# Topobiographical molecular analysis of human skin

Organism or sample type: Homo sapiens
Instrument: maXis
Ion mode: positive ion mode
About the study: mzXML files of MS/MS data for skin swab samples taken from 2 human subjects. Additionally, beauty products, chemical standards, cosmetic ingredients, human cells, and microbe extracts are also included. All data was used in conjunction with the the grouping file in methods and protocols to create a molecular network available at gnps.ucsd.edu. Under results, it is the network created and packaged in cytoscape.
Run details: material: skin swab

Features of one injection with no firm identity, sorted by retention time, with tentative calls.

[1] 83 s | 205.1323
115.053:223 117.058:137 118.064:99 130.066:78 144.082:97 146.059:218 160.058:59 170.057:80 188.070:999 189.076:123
Ion formula probably C12H17N2O+. Some main peaks are unassigned, so the spectrum may be mixed.

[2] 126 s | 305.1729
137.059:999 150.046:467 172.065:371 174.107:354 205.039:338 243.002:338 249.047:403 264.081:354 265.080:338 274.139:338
Ion formula probably C18H25O4+. A better scan would help confirm this.

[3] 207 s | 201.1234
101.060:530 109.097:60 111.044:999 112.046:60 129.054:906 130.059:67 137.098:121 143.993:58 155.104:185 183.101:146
Ion formula probably C9H17N2O3+. Estimated probability 0.53.
Annotated peaks: 101.060 C5H9O2+ | 111.044 C6H7O2+ loss of C3H10N2O | 129.054 C6H9O3+ loss of C3H8N2

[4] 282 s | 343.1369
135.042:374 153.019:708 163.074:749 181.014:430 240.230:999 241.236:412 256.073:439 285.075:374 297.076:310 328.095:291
Likely metal adduct ion. Estimated probability 0.54.

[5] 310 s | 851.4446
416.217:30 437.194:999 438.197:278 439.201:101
[2M+Na]+ of C27H30N2O2; a weak lead is Asimadoline, CN(C(=O)C(c1ccccc1)c1ccccc1)C(CN1CCC(O)C1)c1ccccc1 or something close to it. This ion alone may not settle the call. Estimated probability 0.57.

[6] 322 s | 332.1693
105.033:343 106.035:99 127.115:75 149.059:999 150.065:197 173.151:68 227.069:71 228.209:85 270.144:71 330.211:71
Ion formula probably C15H26NO7+. This spectrum alone may not be enough to confirm it. Estimated probability 0.51.
Annotated peaks: 105.033 C7H5O+ | 149.059 C9H9O2+

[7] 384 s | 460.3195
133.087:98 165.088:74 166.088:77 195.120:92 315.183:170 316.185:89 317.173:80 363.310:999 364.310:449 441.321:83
Ion formula probably C22H47NNaO7+. This ion alone may not settle the call. Estimated probability 0.56.
Annotated peaks: 195.120 C8H19O5+ | 363.310 C20H43O5+ loss of C2H4NNaO2

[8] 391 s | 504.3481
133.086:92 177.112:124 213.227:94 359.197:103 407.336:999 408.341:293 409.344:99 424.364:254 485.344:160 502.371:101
Ion formula probably C24H51NNaO8+. This ion alone may not settle the call. Estimated probability 0.53.
Annotated peaks: 133.086 C6H13O3+ | 177.112 C8H17O4+ | 407.336 C22H47O6+ loss of C2H4NNaO2

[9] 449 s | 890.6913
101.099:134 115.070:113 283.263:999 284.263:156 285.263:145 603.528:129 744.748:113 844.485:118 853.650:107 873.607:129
Ion formula probably C49H97NO10P+.
Annotated peaks: 283.263 C18H35O2+ | 603.528 C39H71O4+

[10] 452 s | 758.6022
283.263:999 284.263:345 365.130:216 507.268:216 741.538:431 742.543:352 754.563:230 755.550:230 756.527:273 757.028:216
Ion formula probably C43H85NO7P+. A better scan would help confirm this.

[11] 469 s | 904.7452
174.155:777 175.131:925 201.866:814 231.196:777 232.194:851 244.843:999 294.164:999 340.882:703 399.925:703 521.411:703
Ion formula probably C58H98NO6+. A better scan would help confirm this.

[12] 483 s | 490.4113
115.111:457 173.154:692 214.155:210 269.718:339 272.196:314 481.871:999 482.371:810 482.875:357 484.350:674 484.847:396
Ion formula probably C27H56NO6+. A better scan would help confirm this. Some main peaks are unassigned, so the spectrum may be mixed.

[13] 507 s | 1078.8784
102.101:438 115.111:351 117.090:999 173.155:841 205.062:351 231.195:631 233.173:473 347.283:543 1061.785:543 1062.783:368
Ion formula probably C71H116NO6+. A better scan would help confirm this. Estimated probability 0.74.
Annotated peaks: 115.111 C7H15O+ | 117.090 C6H13O2+ | 205.062 C15H9O+ | 231.195 C13H27O3+ | 233.173 C12H25O4+

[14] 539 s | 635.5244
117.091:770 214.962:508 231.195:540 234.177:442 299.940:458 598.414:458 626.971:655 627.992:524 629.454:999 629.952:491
Ion formula probably C39H71O6+.

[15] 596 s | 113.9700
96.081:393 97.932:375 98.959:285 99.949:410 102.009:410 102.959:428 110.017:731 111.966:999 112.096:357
Likely inorganic or metal-containing ion. A better scan would help confirm this. Estimated probability 0.59.

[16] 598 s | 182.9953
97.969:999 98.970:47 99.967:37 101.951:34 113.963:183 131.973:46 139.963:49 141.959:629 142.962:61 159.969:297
Likely inorganic or metal-containing ion. Estimated probability 0.80.
